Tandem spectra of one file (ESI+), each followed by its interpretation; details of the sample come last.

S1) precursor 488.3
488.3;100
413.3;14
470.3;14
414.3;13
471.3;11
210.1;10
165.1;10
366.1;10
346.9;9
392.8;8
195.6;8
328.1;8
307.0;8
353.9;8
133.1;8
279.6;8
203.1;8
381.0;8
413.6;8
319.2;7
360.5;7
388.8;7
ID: Tentative composition C26H43NNaO6+. This ion alone may not settle the call. RT = 5.2 min

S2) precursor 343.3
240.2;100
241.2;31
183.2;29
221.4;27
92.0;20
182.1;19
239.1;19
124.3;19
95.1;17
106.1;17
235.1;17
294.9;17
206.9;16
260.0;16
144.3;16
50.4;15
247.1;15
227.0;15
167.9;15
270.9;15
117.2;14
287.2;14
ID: Composition C19H39N2O3+; not identified further. A better scan would help confirm this. RT = 5.4 min

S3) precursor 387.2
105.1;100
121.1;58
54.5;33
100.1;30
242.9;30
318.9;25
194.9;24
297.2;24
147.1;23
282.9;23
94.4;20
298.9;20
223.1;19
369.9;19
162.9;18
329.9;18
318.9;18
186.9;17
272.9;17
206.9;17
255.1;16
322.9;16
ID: Tentative composition C22H27O6+. A better scan would help confirm this. RT = 5.8 min

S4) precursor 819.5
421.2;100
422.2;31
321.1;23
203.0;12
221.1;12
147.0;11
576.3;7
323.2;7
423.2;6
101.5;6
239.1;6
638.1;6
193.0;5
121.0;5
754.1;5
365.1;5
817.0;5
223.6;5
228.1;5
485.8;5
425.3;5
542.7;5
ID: [2M+Na]+ of C18H39O7P; a weak lead is Tri(butoxyethyl)phosphate, CCCCOCCOP(=O)(OCCOCCCC)OCCOCCCC or something close to it. This ion alone may not settle the call. RT = 6.9 min

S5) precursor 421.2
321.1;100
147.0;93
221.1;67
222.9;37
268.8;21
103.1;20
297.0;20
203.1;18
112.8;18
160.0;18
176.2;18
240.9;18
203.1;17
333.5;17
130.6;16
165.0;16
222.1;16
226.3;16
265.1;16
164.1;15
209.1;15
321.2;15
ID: Tentative composition C18H39NaO7P+. A better scan would help confirm this. RT = 6.9 min

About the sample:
Species named by the depositors: Actinomyces
Acquired on: maXis
Title: ICBG Stuffs Upload
Repository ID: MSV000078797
